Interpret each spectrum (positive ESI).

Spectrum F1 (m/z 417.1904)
93.0697 709 C7H9+
107.0857 618 C8H11+
109.0651 674 C7H9O+
119.0856 772 C9H11+
133.1015 663 C10H13+
135.0805 747 C9H11O+
145.1017 776 C11H13+
157.1017 619 C12H13+
169.1019 618 C13H13+
173.0958 729 C12H13O+
187.1121 645 C13H15O+
267.1381 711 C18H19O2+
281.1543 825 C19H21O2+
309.1492 655 C20H21O3+
341.1752 999 C21H25O4+ loss of C2H4O3
369.1705 750 C22H25O5+ loss of CH4O2
387.1834 708
401.1965 644
Interpretation: Best ion formula, uncertain: C23H29O7+. Elutes at 8.8 min.

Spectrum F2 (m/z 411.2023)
109.1014 711 C8H13+
119.0859 731 C9H11+
123.0807 676 C8H11O+
157.1014 723 C12H13+
161.0963 701 C11H13O+
203.1076 674 C13H15O2+
227.1072 671
231.1387 685 C15H19O2+
241.1232 837
255.1405 999
259.1336 828 C16H19O3+
273.1488 960 C17H21O3+
287.1284 668
301.1444 829 C18H21O4+
319.1548 687 C18H23O5+ loss of C3H8O3
333.1701 874 C19H25O5+ loss of C2H6O3
361.1685 702
379.1780 791
Interpretation: Best ion formula, uncertain: C21H31O8+. Elutes at 8.8 min.

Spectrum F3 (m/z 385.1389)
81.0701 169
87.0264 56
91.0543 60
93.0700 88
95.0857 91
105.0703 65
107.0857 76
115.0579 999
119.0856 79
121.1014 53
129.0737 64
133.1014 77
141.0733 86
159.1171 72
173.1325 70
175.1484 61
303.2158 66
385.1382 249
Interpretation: Candidate ion formulas, none certain: C23H26ClOS+ (92% of fragment height). Small ions: 173.1325 C13H17+, 159.1171 C12H15+, 133.1014 C10H13+, 121.1014 C9H13+, 119.0856 C9H11+, 107.0857 C8H11+, 105.0703 C8H9+, 95.0857 C7H11+, 93.0700 C7H9+, 91.0543 C7H7+, 81.0701 C6H9+. Elutes at 8.8 min.

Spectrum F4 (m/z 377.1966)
133.1016 213 C10H13+
157.1015 226 C12H13+
171.1171 227 C13H15+
183.1175 220 C14H15+
225.1283 212 C16H17O+
239.1435 236 C17H19O+
243.1381 264 C16H19O2+
257.1540 292 C17H21O2+
267.1386 241 C18H19O2+
271.1702 242 C18H23O2+
281.1546 228 C19H21O2+ loss of C2H8O4
285.1491 332 C18H21O3+ loss of C3H8O3
299.1646 450 C19H23O3+ loss of C2H6O3
317.1752 294 C19H25O4+ loss of C2H4O2
327.1600 298 C20H23O4+ loss of CH6O2
345.1715 421
359.1865 313 C21H27O5+ loss of H2O
377.1964 999 C21H29O6+ (precursor)
Interpretation: Likely formula C21H28O6 ([M+H]+, ion C21H29O6+). Elutes at 8.8 min.

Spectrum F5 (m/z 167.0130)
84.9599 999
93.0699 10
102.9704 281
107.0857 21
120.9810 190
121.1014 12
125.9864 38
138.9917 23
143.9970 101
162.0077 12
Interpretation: Reads as inorganic or metal-containing ion. Elutes at 8.9 min.

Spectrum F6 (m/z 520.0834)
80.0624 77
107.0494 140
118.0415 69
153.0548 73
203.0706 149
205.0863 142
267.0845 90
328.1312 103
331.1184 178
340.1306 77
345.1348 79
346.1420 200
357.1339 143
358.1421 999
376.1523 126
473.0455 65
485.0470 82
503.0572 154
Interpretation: Mass differences fit NH3 to 503.0572. Small ions: 153.0548 C8H9O3+, 107.0494 C7H7O+. Elutes at 8.9 min.

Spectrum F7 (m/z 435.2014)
81.0704 81 C6H9+
93.0701 92 C7H9+
107.0858 86 C8H11+
119.0860 84 C9H11+
121.1013 79 C9H13+
133.1015 87 C10H13+
145.1018 83 C11H13+
157.1014 78 C12H13+
159.0808 80 C11H11O+
199.1115 95 C14H15O+
235.0971 148 C13H15O4+
241.1224 83 C16H17O2+
255.1388 80 C17H19O2+
283.1337 92 C18H19O3+
325.1440 78 C20H21O4+
357.1706 107 C21H25O5+ loss of C2H6O3
403.1728 118
435.1996 999 C23H31O8+ (precursor)
Interpretation: Best ion formula, uncertain: C23H31O8+. Elutes at 8.9 min.
Structure candidates for C23H30O8 [M+H]+, most likely first: COC(=O)C1CC(OC(C)=O)C(=O)C2C1(C)CCC1C(O)OC(c3ccoc3)CC12C (0.13) | C=C1C(=O)C23CC1C(O)C(OC(C)=O)C2C12COC(OC)C1C(C)(C)CCC2OC3=O (0.03) | not listed (0.84)

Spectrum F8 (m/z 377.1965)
133.1014 326 C10H13+
197.1330 285 C15H17+
239.1436 464 C17H19O+
243.1385 307 C16H19O2+
257.1535 432 C17H21O2+
267.1383 376 C18H19O2+
271.1695 353 C18H23O2+
281.1544 328 C19H21O2+ loss of C2H8O4
285.1495 467 C18H21O3+ loss of C3H8O3
299.1651 520 C19H23O3+ loss of C2H6O3
303.1594 289 C18H23O4+ loss of C3H6O2
303.8984 550
317.1389 273 C18H21O5+ loss of C3H8O
317.1755 355 C19H25O4+ loss of C2H4O2
327.1599 394 C20H23O4+ loss of CH6O2
345.1706 506 C20H25O5+ loss of CH4O
359.1859 445 C21H27O5+ loss of H2O
377.1962 999 C21H29O6+ (precursor)
Interpretation: Likely formula C21H28O6 ([M+H]+, ion C21H29O6+). Elutes at 8.9 min.

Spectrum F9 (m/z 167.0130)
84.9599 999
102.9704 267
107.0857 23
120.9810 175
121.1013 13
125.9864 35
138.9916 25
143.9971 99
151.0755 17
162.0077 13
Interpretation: Reads as inorganic or metal-containing ion. Elutes at 9.0 min.

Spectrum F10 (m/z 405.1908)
105.0701 79 C8H9+
107.0859 99 C8H11+
159.1169 98 C12H15+
171.1166 88 C13H15+
183.1169 87 C14H15+
199.1117 76 C14H15O+
225.1283 84 C16H17O+
253.1230 82 C17H17O2+
281.1537 87 C19H21O2+
285.1489 90 C18H21O3+
295.1335 86 C19H19O3+
313.1444 103 C19H21O4+ loss of C3H8O3
327.1592 131 C20H23O4+ loss of C2H6O3
345.1701 99 C20H25O5+ loss of C2H4O2
373.1642 123 C21H25O6+ loss of CH4O
387.1748 102
387.2177 79
405.1897 999 C22H29O7+ (precursor)
Interpretation: Likely formula C22H28O7 ([M+H]+, ion C22H29O7+). Elutes at 9.0 min.
Structure candidates for C22H28O7 [M+H]+, most likely first: COC(=O)C1CC(OC)C(=O)C2C1(C)CCC1C(=O)OC(c3ccoc3)CC12C (0.40) | COC(=O)C(=CC1=C(C(=O)OC)C23CCCC(C)(C)C2C(OC3=O)C1=O)C(C)C (0.04) | not listed (0.56)

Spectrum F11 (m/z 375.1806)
119.0860 142 C9H11+
157.1019 122 C12H13+
213.1280 122 C15H17O+
220.9832 204
222.9819 229
223.1126 118 C16H15O+
237.1282 121 C17H17O+
255.1390 134 C17H19O2+
269.1538 133 C18H21O2+
283.1335 174 C18H19O3+ loss of C3H8O3
297.1490 231 C19H21O3+ loss of C2H6O3
297.1848 115 C20H25O2+ loss of CH2O4
301.9002 835
315.1595 152 C19H23O4+ loss of C2H4O2
325.1437 126 C20H21O4+ loss of CH6O2
343.1541 173 C20H23O5+ loss of CH4O
357.1675 144
375.1791 999 C21H27O6+ (precursor)
Interpretation: Best ion formula, uncertain: C21H27O6+. Elutes at 9.0 min.

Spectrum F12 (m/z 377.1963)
157.1014 245 C12H13+
159.1169 231 C12H15+
211.1125 232 C15H15O+
222.9818 299
239.1447 244
257.1174 244 C16H17O3+
257.1544 333 C17H21O2+
267.1385 232 C18H19O2+
271.1687 263 C18H23O2+
281.1544 307 C19H21O2+ loss of C2H8O4
285.1495 324 C18H21O3+ loss of C3H8O3
299.1646 487 C19H23O3+ loss of C2H6O3
303.8985 535
317.1759 312 C19H25O4+ loss of C2H4O2
327.1599 320 C20H23O4+ loss of CH6O2
345.1713 413 C20H25O5+ loss of CH4O
359.1855 312 C21H27O5+ loss of H2O
377.1962 999 C21H29O6+ (precursor)
Interpretation: Likely formula C21H28O6 ([M+H]+, ion C21H29O6+). Elutes at 9.0 min.

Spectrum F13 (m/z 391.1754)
145.1010 56 C11H13+
149.0237 999 C8H5O3+
157.1015 50 C12H13+
167.0342 85 C8H7O4+
173.0963 53 C12H13O+
253.1224 55 C17H17O2+
271.1333 59 C17H19O3+
285.1496 53 C18H21O3+
299.1288 55 C18H19O4+ loss of C3H8O3
299.1655 68 C19H23O3+ loss of C2H4O4
313.1444 54 C19H21O4+ loss of C2H6O3
313.1810 67 C20H25O3+ loss of CH2O4
331.1541 53 C19H23O5+ loss of C2H4O2
341.1759 57
359.1465 56
359.1873 65
373.2029 54
391.1731 434 C21H27O7+ (precursor)
Interpretation: Likely formula C21H26O7 ([M+H]+, ion C21H27O7+). Elutes at 9.1 min.

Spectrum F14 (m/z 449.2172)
105.0702 868 C8H9+
107.0857 710 C8H11+
109.0652 826 C7H9O+
109.1015 724 C8H13+
119.0860 989 C9H11+
121.1014 764 C9H13+
133.1015 999 C10H13+
145.1018 794 C11H13+
157.1015 808 C12H13+
173.0964 787 C12H13O+
177.0916 747 C11H13O2+
183.1176 713 C14H15+
197.1331 778 C15H17+
217.1228 734 C14H17O2+
311.1638 918 C20H23O3+
339.1596 749 C21H23O4+
371.1837 974
431.2062 778 C24H31O7+ loss of H2O
Interpretation: Likely formula C24H32O8 ([M+H]+, ion C24H33O8+). Elutes at 9.1 min.

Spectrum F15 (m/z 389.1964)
95.0858 91 C7H11+
105.0700 102 C8H9+
107.0859 113 C8H11+
109.0651 93 C7H9O+
121.1015 101 C9H13+
157.1012 92 C12H13+
185.0968 92 C13H13O+
195.1176 98 C15H15+
209.1330 105 C16H17+
251.1440 91 C18H19O+
255.1390 121 C17H19O2+
297.1496 104 C19H21O3+ loss of C3H8O3
311.1646 134 C20H23O3+ loss of C2H6O3
329.1758 107 C20H25O4+ loss of C2H4O2
339.1595 104 C21H23O4+ loss of CH6O2
357.1696 155 C21H25O5+ loss of CH4O
371.1840 167
389.1956 999 C22H29O6+ (precursor)
Interpretation: The ion is C22H29O6+. Elutes at 9.1 min.

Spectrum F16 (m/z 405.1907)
95.0857 72 C7H11+
119.0858 71 C9H11+
133.1016 75 C10H13+
147.0810 81 C10H11O+
157.1013 83 C12H13+
161.0965 70 C11H13O+
183.1172 70 C14H15+
197.1326 86 C15H17+
267.1391 94 C18H19O2+
285.1492 99 C18H21O3+
299.1647 73 C19H23O3+
313.1440 74 C19H21O4+ loss of C3H8O3
327.1602 95 C20H23O4+ loss of C2H6O3
327.1964 73 C21H27O3+ loss of CH2O4
345.1702 87 C20H25O5+ loss of C2H4O2
373.1630 119
387.2170 74
405.1901 999 C22H29O7+ (precursor)
Interpretation: The ion is C22H29O7+. Elutes at 9.1 min.

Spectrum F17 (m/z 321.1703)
119.0857 319 C9H11+
145.1016 349 C11H13+
159.1172 293 C12H15+
173.0965 383 C12H13O+
173.1329 306 C13H17+
187.1123 430 C13H15O+
201.0915 537 C13H13O2+
201.1281 399 C14H17O+
215.1074 358 C14H15O2+
229.0867 551
229.1221 414 C15H17O2+ loss of C3H8O3
243.1384 526 C16H19O2+ loss of C2H6O3
261.1490 397 C16H21O3+ loss of C2H4O2
280.1891 999
289.1083 290
289.1445 375 C17H21O4+ loss of CH4O
303.1911 295
321.1696 733 C18H25O5+ (precursor)
Interpretation: The ion is C18H25O5+. Elutes at 9.2 min.

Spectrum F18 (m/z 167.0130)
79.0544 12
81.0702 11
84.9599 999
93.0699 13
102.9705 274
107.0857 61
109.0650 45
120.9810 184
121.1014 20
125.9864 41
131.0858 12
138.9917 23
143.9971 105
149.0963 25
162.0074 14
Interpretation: Reads as inorganic or metal-containing ion. Elutes at 9.2 min.

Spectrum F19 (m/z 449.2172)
93.0701 161 C7H9+
95.0494 147 C6H7O+
105.0702 168 C8H9+
107.0858 159 C8H11+
109.0648 166 C7H9O+
109.1013 128 C8H13+
119.0860 127 C9H11+
121.1015 135 C9H13+
133.1015 146 C10H13+
159.0812 126 C11H11O+
159.1172 141 C12H15+
161.0966 130 C11H13O+
173.0967 132 C12H13O+
311.1662 129
339.1595 138 C21H23O4+
417.1934 171
431.2079 131 C24H31O7+ loss of H2O
449.2196 999 C24H33O8+ (precursor)
Interpretation: Likely formula C24H32O8 ([M+H]+, ion C24H33O8+). Elutes at 9.2 min.

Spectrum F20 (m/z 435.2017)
83.0494 88 C5H7O+
95.0492 90 C6H7O+
95.0858 96 C7H11+
105.0702 91 C8H9+
107.0858 90 C8H11+
109.0651 91 C7H9O+
119.0861 111 C9H11+
157.1016 90 C12H13+
173.0963 108 C12H13O+
199.1126 96 C14H15O+
237.1280 100 C17H17O+
283.1335 106 C18H19O3+
297.1490 103 C19H21O3+
311.1648 96 C20H23O3+
325.1804 119 C21H25O3+
357.1706 130 C21H25O5+ loss of C2H6O3
403.1734 129
435.2000 999 C23H31O8+ (precursor)
Interpretation: Best ion formula, uncertain: C23H31O8+. Elutes at 9.2 min.

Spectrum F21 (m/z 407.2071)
107.0858 309 C8H11+
109.0649 198 C7H9O+
119.0855 212 C9H11+
135.0804 206 C9H11O+
157.1016 218 C12H13+
159.0808 217 C11H11O+
171.1174 206 C13H15+
241.1238 244
269.1542 217 C18H21O2+
283.1337 214
297.1494 240 C19H21O3+
311.1648 226 C20H23O3+ loss of C2H8O4
315.1598 284 C19H23O4+ loss of C3H8O3
329.1758 313 C20H25O4+ loss of C2H6O3
347.1867 214 C20H27O5+ loss of C2H4O2
375.1812 250 C21H27O6+ loss of CH4O
389.1981 219
407.2071 999 C22H31O7+ (precursor)
Interpretation: Likely formula C22H30O7 ([M+H]+, ion C22H31O7+). Elutes at 9.2 min.

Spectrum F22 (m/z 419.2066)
93.0701 106 C7H9+
95.0856 104 C7H11+
105.0700 112 C8H9+
107.0855 131 C8H11+
109.0650 144 C7H9O+
131.0857 112 C10H11+
133.1012 126 C10H13+
225.1275 105 C16H17O+
239.1432 99 C17H19O+
267.1385 106 C18H19O2+
281.1535 143 C19H21O2+
295.1698 97 C20H23O2+
313.1807 97 C20H25O3+
327.1590 104 C20H23O4+ loss of C3H8O3
341.1751 139 C21H25O4+ loss of C2H6O3
387.1792 145
401.1947 100
419.2054 999 C23H31O7+ (precursor)
Interpretation: The ion is C23H31O7+. Elutes at 9.2 min.

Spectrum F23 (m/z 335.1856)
107.0857 349 C8H11+
111.0804 424 C7H11O+
139.0755 627 C8H11O2+
145.1014 359 C11H13+
201.0913 352 C13H13O2+
215.1073 391 C14H15O2+
215.1433 385 C15H19O+
229.1229 388 C15H17O2+
235.0901 493
243.1370 432
257.1542 492 C17H21O2+ loss of C2H6O3
275.1236 822
275.1644 377 C17H23O3+ loss of C2H4O2
303.1239 347
303.1595 530 C18H23O4+ loss of CH4O
317.1342 576
317.1750 418 C19H25O4+ loss of H2O
335.1852 999 C19H27O5+ (precursor)
Interpretation: Best ion formula, uncertain: C19H27O5+. Elutes at 9.2 min.

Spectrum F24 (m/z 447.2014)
81.0702 90 C6H9+
93.0701 102 C7H9+
95.0857 88 C7H11+
105.0700 80 C8H9+
107.0856 125 C8H11+
121.1012 78 C9H13+
133.0647 79 C9H9O+
133.1013 109 C10H13+
135.0806 83 C9H11O+
145.1013 88 C11H13+
157.1013 89 C12H13+
159.0805 86 C11H11O+
211.1122 94 C15H15O+
225.1278 80 C16H17O+
295.1701 84 C20H23O2+
309.1487 82 C20H21O3+
415.1740 93
447.2000 999 C24H31O8+ (precursor)
Interpretation: Best ion formula, uncertain: C24H31O8+. Elutes at 9.3 min.

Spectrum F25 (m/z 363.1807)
119.0860 185 C9H11+
157.1016 193 C12H13+
193.1049 208
211.1130 256 C15H15O+
229.1225 243 C15H17O2+
243.1382 232 C16H19O2+
255.1382 300 C17H19O2+
257.1544 206 C17H21O2+
271.1338 226 C17H19O3+ loss of C3H8O3
271.1681 215
285.1491 259 C18H21O3+ loss of C2H6O3
285.1851 305 C19H25O2+ loss of CH2O4
303.1601 194 C18H23O4+ loss of C2H4O2
313.1808 362
331.1547 249 C19H23O5+ loss of CH4O
331.1911 195
345.1684 200
363.1789 999 C20H27O6+ (precursor)
Interpretation: Likely formula C20H26O6 ([M+H]+, ion C20H27O6+). Elutes at 9.3 min.

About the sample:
Source given for the study: environmental samples
MS platform: Q Exactive
Sample: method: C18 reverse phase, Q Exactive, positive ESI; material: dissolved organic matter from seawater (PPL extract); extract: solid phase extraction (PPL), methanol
Project: Lab ETNP 2017 and 2018
MassIVE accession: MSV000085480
